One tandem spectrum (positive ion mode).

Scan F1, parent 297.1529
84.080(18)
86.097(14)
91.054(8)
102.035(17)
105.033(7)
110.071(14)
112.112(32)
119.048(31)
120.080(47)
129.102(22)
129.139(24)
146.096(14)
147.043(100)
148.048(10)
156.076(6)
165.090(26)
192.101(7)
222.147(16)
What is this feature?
Low-mass fragments fit 120.080 C8H10N+, 112.112 C7H14N+, 91.054 C7H7+, 86.097 C5H12N+, 84.080 C5H10N+. Possible markers: 120.080 (phenylalanine immonium), 84.080 (lysine or pipecolate immonium). Ranked ion formulas (unconfirmed): C13H21N4O4+ (89% of fragment height). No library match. RT 3.9 min.

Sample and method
Source given for the study: food metagenome
Mass spectrometer: maXis
Material: food
Extract: ethanol-water
Method: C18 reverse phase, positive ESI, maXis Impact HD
Study: GFOP - Food - Plate1-26;28
MassIVE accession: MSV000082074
